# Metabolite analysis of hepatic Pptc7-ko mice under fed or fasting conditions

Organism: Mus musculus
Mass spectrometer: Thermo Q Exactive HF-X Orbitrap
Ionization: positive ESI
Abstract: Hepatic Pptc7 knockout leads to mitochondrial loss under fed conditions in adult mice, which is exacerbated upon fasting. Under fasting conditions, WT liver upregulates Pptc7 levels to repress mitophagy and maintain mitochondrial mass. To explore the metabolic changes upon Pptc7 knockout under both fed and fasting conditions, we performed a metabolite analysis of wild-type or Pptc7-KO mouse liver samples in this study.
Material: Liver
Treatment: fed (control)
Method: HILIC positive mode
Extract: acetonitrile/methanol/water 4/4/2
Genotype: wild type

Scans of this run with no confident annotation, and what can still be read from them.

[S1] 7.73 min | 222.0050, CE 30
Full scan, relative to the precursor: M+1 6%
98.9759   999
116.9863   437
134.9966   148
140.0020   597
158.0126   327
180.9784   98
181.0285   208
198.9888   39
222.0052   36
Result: Reads as calcium adduct ion (CaC6H9NO4Na+). Confidence 0.94.

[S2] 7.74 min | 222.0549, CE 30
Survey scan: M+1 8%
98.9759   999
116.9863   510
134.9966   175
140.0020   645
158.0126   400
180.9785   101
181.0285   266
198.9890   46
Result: Reads as calcium adduct ion (CaC8H12N3O2+). Confidence 0.70.

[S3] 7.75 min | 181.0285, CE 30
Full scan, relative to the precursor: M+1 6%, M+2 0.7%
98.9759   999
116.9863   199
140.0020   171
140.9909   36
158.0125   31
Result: Reads as calcium adduct ion (CaC6H9N2O2+). Confidence 0.89.

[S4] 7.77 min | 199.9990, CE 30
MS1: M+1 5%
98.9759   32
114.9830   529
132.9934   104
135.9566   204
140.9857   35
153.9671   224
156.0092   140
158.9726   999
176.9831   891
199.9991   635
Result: Reads as inorganic or metal-containing ion. Confidence 0.80.

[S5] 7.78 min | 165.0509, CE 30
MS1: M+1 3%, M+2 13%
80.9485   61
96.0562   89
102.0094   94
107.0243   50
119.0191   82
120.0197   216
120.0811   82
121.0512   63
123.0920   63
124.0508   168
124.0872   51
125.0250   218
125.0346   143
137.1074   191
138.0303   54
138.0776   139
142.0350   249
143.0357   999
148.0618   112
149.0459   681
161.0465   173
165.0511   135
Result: Reads as magnesium adduct ion (MgC6H9N2O2+). This scan alone may not settle the call. Confidence 0.92.

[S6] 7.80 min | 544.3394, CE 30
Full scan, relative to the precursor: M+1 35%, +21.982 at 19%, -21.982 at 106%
86.0971   123 C5H12N+
104.1075   574 C5H14NO+
125.0001   32
146.9819   90
184.0735   999 C5H15NO4P+
339.2898   48 C21H39O3+
485.2639   114
Result: Tentatively the lipid LPC 20:4 (C28H50NO7P, [M+H]+). Confidence 0.61.

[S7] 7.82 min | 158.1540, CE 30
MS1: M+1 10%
57.0706   8 C4H9+
58.0659   120 C3H8N+
85.0654   10 C5H9O+ (loss of C4H11N)
102.0918   31 C5H12NO+ (loss of C4H8)
123.1171   39 C9H15+ (loss of H2O + NH3)
140.1436   5 C9H18N+ (loss of H2O)
158.1541   999 precursor
Result: Likely 2,2,6,6-Tetramethyl-4-piperidinol, CC1(C)CC(O)CC(C)(C)N1 (C9H19NO, [M+H]+). Confidence 0.77.
Candidates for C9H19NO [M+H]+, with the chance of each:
  2,2,6,6-Tetramethyl-4-piperidinol, CC1(C)CC(O)CC(C)(C)N1: 77%
  other: 23%

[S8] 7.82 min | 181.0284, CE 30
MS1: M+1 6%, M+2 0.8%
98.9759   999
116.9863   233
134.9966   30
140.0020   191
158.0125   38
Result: Reads as calcium adduct ion (CaC6H9N2O2+). Confidence 0.89.

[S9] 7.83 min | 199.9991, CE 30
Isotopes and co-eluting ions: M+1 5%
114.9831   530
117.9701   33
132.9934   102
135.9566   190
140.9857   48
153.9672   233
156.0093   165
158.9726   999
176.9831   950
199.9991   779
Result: Reads as inorganic or metal-containing ion. Confidence 0.80.

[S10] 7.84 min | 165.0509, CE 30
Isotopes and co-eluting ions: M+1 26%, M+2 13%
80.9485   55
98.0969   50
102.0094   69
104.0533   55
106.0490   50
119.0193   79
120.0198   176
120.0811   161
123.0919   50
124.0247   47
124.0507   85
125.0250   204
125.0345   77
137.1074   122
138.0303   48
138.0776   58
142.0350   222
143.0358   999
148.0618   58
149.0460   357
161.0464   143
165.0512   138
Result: Reads as magnesium adduct ion (MgC6H9N2O2+). This scan alone may not settle the call. Confidence 0.92.

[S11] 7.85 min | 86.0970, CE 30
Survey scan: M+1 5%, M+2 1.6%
56.0502   159 C3H6N+ (loss of C2H6)
71.0737   999
86.0971   734 precursor
Result: Tentative composition C5H12N+. Confidence 0.84.
Candidates, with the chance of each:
  n,n,n-trimethylethenaminium, C=C[N+](C)(C)C as [M]+: 17%
  diethyl(methanidylidene)azanium, [CH-]=[N+](CC)CC as [M+H]+: 7%
  N-ethenyl-N-methylethanamine, C=CN(C)CC as [M+H]+: 3%
  other: 73%

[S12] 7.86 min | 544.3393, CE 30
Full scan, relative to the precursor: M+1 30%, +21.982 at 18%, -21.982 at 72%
86.0970   117 C5H12N+
104.1075   650 C5H14NO+
125.0000   32
146.9818   54
184.0735   999 C5H15NO4P+
339.2894   34
485.2637   129
526.3292   37
Result: Tentatively the lipid LPC 20:4 (C28H50NO7P, [M+H]+). Confidence 0.61.

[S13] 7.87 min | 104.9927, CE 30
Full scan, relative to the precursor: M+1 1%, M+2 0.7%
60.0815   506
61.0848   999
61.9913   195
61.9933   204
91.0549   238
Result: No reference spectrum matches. No formula scored well.

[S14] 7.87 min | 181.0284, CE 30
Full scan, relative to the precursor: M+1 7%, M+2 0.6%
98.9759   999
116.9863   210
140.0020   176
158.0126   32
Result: Reads as calcium adduct ion (CaC6H9N2O2+). Confidence 0.89.

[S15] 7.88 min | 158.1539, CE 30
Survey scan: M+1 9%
57.0706   7 C4H9+
58.0659   118 C3H8N+
85.0653   11 C5H9O+ (loss of C4H11N)
102.0918   28 C5H12NO+ (loss of C4H8)
123.1171   37 C9H15+ (loss of H2O + NH3)
140.1434   6 C9H18N+ (loss of H2O)
158.1541   999 precursor
Result: Likely 2,2,6,6-Tetramethyl-4-piperidinol, CC1(C)CC(O)CC(C)(C)N1 (C9H19NO, [M+H]+). Confidence 0.77.
Candidates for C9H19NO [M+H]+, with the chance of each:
  2,2,6,6-Tetramethyl-4-piperidinol, CC1(C)CC(O)CC(C)(C)N1: 77%
  other: 23%

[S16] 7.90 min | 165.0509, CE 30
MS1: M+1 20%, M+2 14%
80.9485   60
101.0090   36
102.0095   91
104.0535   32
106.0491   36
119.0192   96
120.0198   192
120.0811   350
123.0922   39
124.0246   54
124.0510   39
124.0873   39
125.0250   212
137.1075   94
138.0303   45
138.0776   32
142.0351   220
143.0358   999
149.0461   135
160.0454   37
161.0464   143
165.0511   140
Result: Reads as magnesium adduct ion (MgC6H9N2O2+). This scan alone may not settle the call. Confidence 0.92.

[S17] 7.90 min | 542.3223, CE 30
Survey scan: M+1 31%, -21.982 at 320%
86.0970   175 C5H12N+
104.1075   944 C5H14NO+
146.9819   420 C2H5NaO4P+
184.0735   143
337.2736   169 C19H38NaO3+
439.2222   36
483.2485   999
Result: Composition C26H50NNaO7P+; not identified further. Confidence 0.99.

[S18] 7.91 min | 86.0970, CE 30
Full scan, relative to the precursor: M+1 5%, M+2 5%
56.0502   169 C3H6N+ (loss of C2H6)
70.0658   31
71.0737   999
86.0971   720 precursor
Result: Tentative composition C5H12N+. Confidence 0.84.
Candidates, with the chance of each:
  n,n,n-trimethylethenaminium, C=C[N+](C)(C)C as [M]+: 17%
  diethyl(methanidylidene)azanium, [CH-]=[N+](CC)CC as [M+H]+: 7%
  N-ethenyl-N-methylethanamine, C=CN(C)CC as [M+H]+: 3%
  other: 73%

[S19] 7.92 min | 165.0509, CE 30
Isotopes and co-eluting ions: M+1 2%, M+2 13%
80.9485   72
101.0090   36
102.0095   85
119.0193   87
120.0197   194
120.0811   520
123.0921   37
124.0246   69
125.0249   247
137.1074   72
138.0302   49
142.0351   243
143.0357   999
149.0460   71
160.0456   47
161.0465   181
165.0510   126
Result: Reads as magnesium adduct ion (MgC6H9N2O2+). This scan alone may not settle the call. Confidence 0.92.

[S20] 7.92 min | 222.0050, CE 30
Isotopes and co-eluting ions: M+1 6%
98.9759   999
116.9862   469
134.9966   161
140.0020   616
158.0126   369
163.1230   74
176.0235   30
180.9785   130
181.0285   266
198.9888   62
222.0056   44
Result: Reads as calcium adduct ion (CaC6H9NO4Na+). Confidence 0.94.

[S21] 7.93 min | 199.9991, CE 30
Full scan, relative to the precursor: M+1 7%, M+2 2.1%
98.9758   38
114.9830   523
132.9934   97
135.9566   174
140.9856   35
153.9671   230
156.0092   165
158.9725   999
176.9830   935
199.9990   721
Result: Reads as inorganic or metal-containing ion. Confidence 0.80.

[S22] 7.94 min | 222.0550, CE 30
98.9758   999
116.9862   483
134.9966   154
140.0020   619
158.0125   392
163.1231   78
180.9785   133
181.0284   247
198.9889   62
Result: Reads as calcium adduct ion (CaC8H12N3O2+). Confidence 0.70. The spectrum may be mixed.
